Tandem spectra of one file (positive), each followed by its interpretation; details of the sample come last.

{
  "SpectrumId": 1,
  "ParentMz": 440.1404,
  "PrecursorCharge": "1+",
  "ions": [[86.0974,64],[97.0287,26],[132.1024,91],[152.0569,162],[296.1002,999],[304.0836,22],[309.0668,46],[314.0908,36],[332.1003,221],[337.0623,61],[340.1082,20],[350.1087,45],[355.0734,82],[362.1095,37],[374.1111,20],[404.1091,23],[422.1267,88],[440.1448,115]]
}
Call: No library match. No confident formula. Small ions: 132.1024 C6H14NO2+, 86.0974 C5H12N+. Observed at 3.9 min.

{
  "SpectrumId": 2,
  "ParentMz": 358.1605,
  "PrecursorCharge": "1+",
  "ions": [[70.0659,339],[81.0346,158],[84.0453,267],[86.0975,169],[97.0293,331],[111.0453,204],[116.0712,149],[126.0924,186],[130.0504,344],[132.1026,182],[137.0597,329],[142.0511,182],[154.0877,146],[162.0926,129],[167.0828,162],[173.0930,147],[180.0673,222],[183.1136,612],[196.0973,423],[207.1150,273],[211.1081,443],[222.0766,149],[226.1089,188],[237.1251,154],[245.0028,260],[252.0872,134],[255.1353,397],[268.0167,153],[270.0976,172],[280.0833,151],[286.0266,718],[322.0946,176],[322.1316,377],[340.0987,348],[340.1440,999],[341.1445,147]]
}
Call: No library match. No confident formula. Small ions: 173.0930 C7H13N2O3+, 167.0828 C8H11N2O2+, 142.0511 C6H8NO3+, 132.1026 C6H14NO2+, 130.0504 C5H8NO3+, 126.0924 C7H12NO+, 116.0712 C5H10NO2+, 97.0293 C5H5O2+, 84.0453 C4H6NO+, 70.0659 C4H8N+. Often a marker: 84.0453 (glutamate or glutamine fragment), 70.0659 (proline immonium); isomers are possible. Observed at 3.9 min.

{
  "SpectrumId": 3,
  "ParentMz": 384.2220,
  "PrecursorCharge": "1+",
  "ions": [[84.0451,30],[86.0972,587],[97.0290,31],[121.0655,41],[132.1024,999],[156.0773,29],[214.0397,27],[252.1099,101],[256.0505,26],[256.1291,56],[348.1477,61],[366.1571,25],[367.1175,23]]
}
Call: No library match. Ranked ion formulas (unconfirmed): C16H34NO9+ (51% of fragment height). Small ions: 132.1024 C6H14NO2+, 86.0972 C5H12N+. Often a marker: 86.0972 (leucine or isoleucine immonium); isomers are possible. Observed at 3.9 min.

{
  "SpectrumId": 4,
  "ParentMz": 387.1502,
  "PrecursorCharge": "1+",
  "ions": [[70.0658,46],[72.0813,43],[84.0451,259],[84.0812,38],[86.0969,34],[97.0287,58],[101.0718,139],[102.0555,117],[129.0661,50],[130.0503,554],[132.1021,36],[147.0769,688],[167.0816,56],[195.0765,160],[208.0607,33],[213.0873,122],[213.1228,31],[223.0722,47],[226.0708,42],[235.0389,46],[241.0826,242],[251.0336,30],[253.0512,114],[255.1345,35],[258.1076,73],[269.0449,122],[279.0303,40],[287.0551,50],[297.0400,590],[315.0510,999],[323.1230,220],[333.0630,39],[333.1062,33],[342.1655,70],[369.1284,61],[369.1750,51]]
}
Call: Tentative composition C15H23N4O8+. A better scan would help confirm this. Confidence 0.65. Observed at 3.9 min.
Possible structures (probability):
  Glu-Glu-Gln, NC(=O)CCC(NC(=O)C(CCC(=O)O)NC(=O)C(N)CCC(=O)O)C(=O)O as [M+H-H2O]+ 0.12
  NC(=O)CCC(NC(=O)C(CCC(=O)O)NC(=O)C1CCC(=O)N1)C(=O)O as [M+H]+ (in silico) 0.06
  none of these 0.82
Peak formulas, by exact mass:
  70.0658 C4H8N+
  72.0813 C4H10N+
  84.0451 C4H6NO+
  97.0287 C5H5O2+
  101.0718 C4H9N2O+
  102.0555 C4H8NO2+
  129.0661 C5H9N2O2+
  130.0503 C5H8NO3+
  147.0769 C5H11N2O3+
  167.0816 C8H11N2O2+
  195.0765 C9H11N2O3+
  213.0873 C9H13N2O4+
  223.0722 C10H11N2O4+
  241.0826 C10H13N2O5+
  269.0449 C13H7N3O4+•

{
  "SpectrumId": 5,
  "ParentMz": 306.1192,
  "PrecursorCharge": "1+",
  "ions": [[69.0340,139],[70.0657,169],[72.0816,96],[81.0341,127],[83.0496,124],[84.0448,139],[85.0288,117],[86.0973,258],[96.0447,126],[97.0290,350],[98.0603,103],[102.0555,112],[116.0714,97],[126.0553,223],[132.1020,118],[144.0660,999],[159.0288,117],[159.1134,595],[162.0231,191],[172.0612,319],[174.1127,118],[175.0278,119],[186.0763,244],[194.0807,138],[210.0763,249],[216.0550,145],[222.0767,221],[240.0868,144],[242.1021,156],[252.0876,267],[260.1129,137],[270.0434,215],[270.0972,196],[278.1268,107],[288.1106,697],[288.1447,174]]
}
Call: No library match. Ranked ion formulas (unconfirmed): C13H16N5O4+ (74% of fragment height). Top candidate: [M+H]+ of C13H15N5O4. Under C13H16N5O4+: fragment formulas: 288.1106 C13H14N5O3+, 278.1268 C12H16N5O3+, 222.0767 C11H12NO4+, 210.0763 C10H12NO4+, 186.0763 C8H12NO4+, 172.0612 C7H10NO4+, 144.0660 C6H10NO3+, 126.0553 C6H8NO2+, 116.0714 C5H10NO2+, 102.0555 C4H8NO2+, 98.0603 C5H8NO+, 97.0290 C5H5O2+, 96.0447 C5H6NO+, 86.0973 C5H12N+, 85.0288 C4H5O2+, 84.0448 C4H6NO+, 83.0496 C5H7O+, 81.0341 C5H5O+, 72.0816 C4H10N+, 70.0657 C4H8N+, 69.0340 C4H5O+. Precursor loses H2O to 288.1106, CO to 278.1268, 3 H2O to 252.0876. Observed at 3.9 min.

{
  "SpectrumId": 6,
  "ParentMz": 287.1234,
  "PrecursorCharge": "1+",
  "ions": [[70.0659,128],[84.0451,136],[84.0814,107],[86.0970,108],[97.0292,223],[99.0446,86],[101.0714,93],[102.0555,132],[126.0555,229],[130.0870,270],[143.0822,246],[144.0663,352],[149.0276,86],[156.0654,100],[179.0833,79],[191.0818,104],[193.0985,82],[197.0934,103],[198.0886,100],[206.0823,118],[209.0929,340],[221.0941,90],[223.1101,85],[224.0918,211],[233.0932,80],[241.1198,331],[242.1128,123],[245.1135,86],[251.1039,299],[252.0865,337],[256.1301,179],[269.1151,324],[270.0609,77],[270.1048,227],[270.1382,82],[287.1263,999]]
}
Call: Tentative composition C12H19N2O6+. Confidence 0.72. Observed at 3.9 min.
Peak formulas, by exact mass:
  70.0659 C4H8N+
  84.0451 C4H6NO+
  84.0814 C5H10N+
  86.0970 C5H12N+
  97.0292 C5H5O2+
  99.0446 C5H7O2+
  101.0714 C4H9N2O+
  102.0555 C4H8NO2+
  126.0555 C6H8NO2+
  130.0870 C6H12NO2+
  143.0822 C6H11N2O2+
  144.0663 C6H10NO3+
  156.0654 C7H10NO3+
  179.0833 C9H11N2O2+
  191.0818 C10H11N2O2+
  193.0985 C10H13N2O2+
  197.0934 C9H13N2O3+
  198.0886 C10H14O4+•
  206.0823 C11H12NO3+
  209.0929 C10H13N2O3+
  224.0918 C11H14NO4+
  233.0932 C12H13N2O3+
  241.1198 C11H17N2O4+
  245.1135 C10H17N2O5+
  251.1039 C12H15N2O4+
  269.1151 C12H17N2O5+
  287.1263 C12H19N2O6+ precursor

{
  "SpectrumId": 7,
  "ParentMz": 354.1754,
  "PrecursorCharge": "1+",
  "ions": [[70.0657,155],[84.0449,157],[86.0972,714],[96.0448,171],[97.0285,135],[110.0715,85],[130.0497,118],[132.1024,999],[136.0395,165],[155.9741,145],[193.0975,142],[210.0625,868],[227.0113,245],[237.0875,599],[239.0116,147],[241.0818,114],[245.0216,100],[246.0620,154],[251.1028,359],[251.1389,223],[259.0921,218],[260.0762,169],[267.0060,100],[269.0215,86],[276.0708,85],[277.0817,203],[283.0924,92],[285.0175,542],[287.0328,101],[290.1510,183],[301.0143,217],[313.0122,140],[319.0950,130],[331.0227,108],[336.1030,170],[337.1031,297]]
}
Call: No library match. No confident formula. Small ions: 132.1024 C6H14NO2+, 110.0715 C5H8N3+, 97.0285 C5H5O2+, 96.0448 C5H6NO+, 86.0972 C5H12N+, 84.0449 C4H6NO+, 70.0657 C4H8N+. Often a marker: 86.0972 (leucine or isoleucine immonium), 84.0449 (glutamate or glutamine fragment), 70.0657 (proline immonium); isomers are possible. Observed at 3.9 min.

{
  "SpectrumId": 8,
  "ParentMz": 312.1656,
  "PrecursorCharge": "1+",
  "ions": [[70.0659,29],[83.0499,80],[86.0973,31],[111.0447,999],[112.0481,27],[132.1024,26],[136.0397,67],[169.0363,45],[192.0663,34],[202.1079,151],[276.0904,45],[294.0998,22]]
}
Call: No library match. Ranked ion formulas (unconfirmed): C12H26NO8+ (67% of fragment height). Small ions: 111.0447 C6H7O2+, 83.0499 C5H7O+. Observed at 3.9 min.

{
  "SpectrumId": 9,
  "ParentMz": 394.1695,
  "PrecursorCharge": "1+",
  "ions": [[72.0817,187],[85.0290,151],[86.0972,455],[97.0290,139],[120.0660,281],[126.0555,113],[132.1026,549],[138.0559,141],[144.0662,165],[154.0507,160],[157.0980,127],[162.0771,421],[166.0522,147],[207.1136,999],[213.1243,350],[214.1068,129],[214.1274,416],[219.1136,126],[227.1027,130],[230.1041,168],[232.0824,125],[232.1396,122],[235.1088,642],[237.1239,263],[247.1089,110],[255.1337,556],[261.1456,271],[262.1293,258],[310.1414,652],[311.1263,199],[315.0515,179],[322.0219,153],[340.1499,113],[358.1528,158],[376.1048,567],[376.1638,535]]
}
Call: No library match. No confident formula. Precursor loses C5H8O4 to 262.1293, C6H12O6 to 214.1068. Small ions: 162.0771 C6H12NO4+, 157.0980 C7H13N2O2+, 154.0507 C7H8NO3+, 144.0662 C6H10NO3+, 138.0559 C7H8NO2+, 132.1026 C6H14NO2+, 126.0555 C6H8NO2+, 120.0660 C4H10NO3+, 97.0290 C5H5O2+, 86.0972 C5H12N+, 85.0290 C4H5O2+, 72.0817 C4H10N+. Often a marker: 86.0972 (leucine or isoleucine immonium); isomers are possible. Observed at 3.9 min.

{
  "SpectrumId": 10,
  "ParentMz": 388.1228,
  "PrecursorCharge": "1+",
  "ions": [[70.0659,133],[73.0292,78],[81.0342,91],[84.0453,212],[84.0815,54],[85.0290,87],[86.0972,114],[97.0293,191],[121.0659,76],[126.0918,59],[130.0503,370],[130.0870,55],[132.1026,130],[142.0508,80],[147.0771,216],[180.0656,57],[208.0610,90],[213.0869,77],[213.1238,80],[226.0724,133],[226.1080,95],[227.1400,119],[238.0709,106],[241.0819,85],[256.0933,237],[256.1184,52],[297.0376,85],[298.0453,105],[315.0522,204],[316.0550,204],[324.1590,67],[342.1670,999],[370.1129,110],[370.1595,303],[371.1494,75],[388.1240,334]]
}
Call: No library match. No confident formula. Precursor loses C6H10O5 to 226.0724. Small ions: 147.0771 C5H11N2O3+, 142.0508 C6H8NO3+, 132.1026 C6H14NO2+, 130.0870 C6H12NO2+, 130.0503 C5H8NO3+, 126.0918 C7H12NO+, 121.0659 C8H9O+, 97.0293 C5H5O2+, 86.0972 C5H12N+, 85.0290 C4H5O2+, 84.0815 C5H10N+, 84.0453 C4H6NO+, 81.0342 C5H5O+, 73.0292 C3H5O2+, 70.0659 C4H8N+. Often a marker: 84.0453 (glutamate or glutamine fragment); isomers are possible. Observed at 3.9 min.

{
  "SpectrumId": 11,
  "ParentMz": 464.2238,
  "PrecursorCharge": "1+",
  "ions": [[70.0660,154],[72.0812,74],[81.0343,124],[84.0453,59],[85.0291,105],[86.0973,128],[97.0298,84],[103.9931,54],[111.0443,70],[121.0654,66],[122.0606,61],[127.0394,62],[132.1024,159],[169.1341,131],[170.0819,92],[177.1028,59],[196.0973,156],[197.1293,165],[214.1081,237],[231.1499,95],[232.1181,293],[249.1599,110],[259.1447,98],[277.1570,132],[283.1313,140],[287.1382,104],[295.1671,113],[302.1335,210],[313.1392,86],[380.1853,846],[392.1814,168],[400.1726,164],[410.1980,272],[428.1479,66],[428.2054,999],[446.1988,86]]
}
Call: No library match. No confident formula. Precursor loses 2 H2O to 428.2054. Small ions: 170.0819 C8H12NO3+, 169.1341 C9H17N2O+, 132.1024 C6H14NO2+, 127.0394 C6H7O3+, 122.0606 C7H8NO+, 121.0654 C8H9O+, 111.0443 C6H7O2+, 86.0973 C5H12N+, 85.0291 C4H5O2+, 84.0453 C4H6NO+, 81.0343 C5H5O+, 72.0812 C4H10N+, 70.0660 C4H8N+. Often a marker: 70.0660 (proline immonium); isomers are possible. Observed at 3.9 min.

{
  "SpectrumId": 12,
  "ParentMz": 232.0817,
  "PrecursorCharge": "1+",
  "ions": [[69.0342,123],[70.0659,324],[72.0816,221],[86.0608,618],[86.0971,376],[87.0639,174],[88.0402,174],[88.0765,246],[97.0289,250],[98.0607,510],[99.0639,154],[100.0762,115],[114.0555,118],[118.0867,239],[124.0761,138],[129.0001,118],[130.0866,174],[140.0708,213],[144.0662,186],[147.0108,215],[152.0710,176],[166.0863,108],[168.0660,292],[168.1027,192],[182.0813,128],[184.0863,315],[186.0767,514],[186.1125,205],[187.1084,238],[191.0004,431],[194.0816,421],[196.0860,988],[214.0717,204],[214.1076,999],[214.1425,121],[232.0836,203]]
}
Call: Tentative composition C9H14NO6+. Confidence 0.72. Observed at 3.9 min.
Peak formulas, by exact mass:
  69.0342 C4H5O+
  70.0659 C4H8N+
  72.0816 C4H10N+
  86.0608 C4H8NO+
  86.0971 C5H12N+
  88.0402 C3H6NO2+
  88.0765 C4H10NO+
  97.0289 C5H5O2+
  98.0607 C5H8NO+
  100.0762 C5H10NO+
  114.0555 C5H8NO2+
  118.0867 C5H12NO2+
  124.0761 C7H10NO+
  130.0866 C6H12NO2+
  140.0708 C7H10NO2+
  144.0662 C6H10NO3+
  152.0710 C8H10NO2+
  168.0660 C8H10NO3+
  186.0767 C8H12NO4+
  214.0717 C9H12NO5+
  232.0836 C9H14NO6+ precursor

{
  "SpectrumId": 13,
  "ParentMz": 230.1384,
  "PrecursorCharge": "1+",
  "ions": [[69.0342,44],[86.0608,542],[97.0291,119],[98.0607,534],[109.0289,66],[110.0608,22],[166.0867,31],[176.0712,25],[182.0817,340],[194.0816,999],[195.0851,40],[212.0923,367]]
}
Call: Composition C11H20NO4+; not identified further. Confidence 0.98. Observed at 3.9 min.
Peak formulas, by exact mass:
  69.0342 C4H5O+
  86.0608 C4H8NO+
  97.0291 C5H5O2+
  98.0607 C5H8NO+
  109.0289 C6H5O2+
  182.0817 C9H12NO3+

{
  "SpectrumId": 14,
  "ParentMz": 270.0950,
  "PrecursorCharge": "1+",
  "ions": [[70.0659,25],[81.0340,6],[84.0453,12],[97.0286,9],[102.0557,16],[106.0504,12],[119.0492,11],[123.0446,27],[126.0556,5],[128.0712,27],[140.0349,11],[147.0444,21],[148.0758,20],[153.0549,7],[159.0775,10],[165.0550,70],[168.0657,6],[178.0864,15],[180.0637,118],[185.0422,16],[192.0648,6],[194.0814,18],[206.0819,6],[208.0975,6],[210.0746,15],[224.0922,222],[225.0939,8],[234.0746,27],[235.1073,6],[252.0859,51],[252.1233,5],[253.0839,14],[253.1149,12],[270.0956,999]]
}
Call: Tentative composition C10H17NNaO6+. Another ion of the same compound would help confirm this. Confidence 0.74. Observed at 3.9 min.
Peak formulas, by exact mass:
  70.0659 C4H8N+
  84.0453 C4H6NO+
  97.0286 C5H5O2+
  102.0557 C4H8NO2+
  106.0504 C3H8NO3+
  119.0492 C8H7O+
  123.0446 C7H7O2+
  128.0712 C6H10NO2+
  140.0349 C6H6NO3+
  147.0444 C9H7O2+
  148.0758 C9H10NO+
  165.0550 C9H9O3+
  178.0864 C10H12NO2+
  180.0637 C7H11NNaO3+
  185.0422 C6H10NaO5+
  194.0814 C10H12NO3+
  210.0746 C8H13NNaO4+
  252.0859 C10H15NNaO5+
  270.0956 C10H17NNaO6+ precursor

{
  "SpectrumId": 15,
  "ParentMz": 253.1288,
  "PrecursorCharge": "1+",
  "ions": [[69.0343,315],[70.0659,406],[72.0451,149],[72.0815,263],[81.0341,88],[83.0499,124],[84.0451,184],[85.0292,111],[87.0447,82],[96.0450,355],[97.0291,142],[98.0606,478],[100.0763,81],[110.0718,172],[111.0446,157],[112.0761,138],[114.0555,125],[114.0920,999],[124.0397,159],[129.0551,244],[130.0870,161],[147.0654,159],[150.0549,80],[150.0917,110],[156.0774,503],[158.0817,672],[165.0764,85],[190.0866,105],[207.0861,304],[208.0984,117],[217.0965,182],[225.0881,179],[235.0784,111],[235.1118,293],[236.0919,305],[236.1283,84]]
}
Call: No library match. No confident formula. Small ions: 165.0764 C6H13O5+, 158.0817 C7H12NO3+, 156.0774 C6H10N3O2+, 150.0917 C9H12NO+, 130.0870 C6H12NO2+, 124.0397 C6H6NO2+, 114.0920 C6H12NO+, 114.0555 C5H8NO2+, 112.0761 C6H10NO+, 110.0718 C5H8N3+, 100.0763 C5H10NO+, 98.0606 C5H8NO+, 96.0450 C5H6NO+, 87.0447 C4H7O2+, 84.0451 C4H6NO+, 72.0815 C4H10N+, 72.0451 C3H6NO+, 70.0659 C4H8N+. Often a marker: 110.0718 (histidine immonium), 84.0451 (glutamate or glutamine fragment), 70.0659 (proline immonium); isomers are possible. Observed at 3.9 min.

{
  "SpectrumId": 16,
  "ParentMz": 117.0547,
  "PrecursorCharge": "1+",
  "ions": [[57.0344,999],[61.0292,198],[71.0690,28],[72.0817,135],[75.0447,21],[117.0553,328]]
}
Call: Ion C5H9O3+, likely [M+H]+ of C5H8O3; structure open. Confidence 0.75. Observed at 3.9 min.
Peak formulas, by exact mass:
  57.0344 C3H5O+
  61.0292 C2H5O2+
  117.0553 C5H9O3+ precursor

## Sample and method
Source given for the study: cereal vinegar sediment (food)
Instrument: Q Exactive HF-X
Method: positive mode, HSS T3, Q Exactive HF-X
Material: cereal vinegar sediment
Extract: 80% methanol
Data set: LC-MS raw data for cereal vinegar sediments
Tags: cereal vinegar sediment, LC-MS
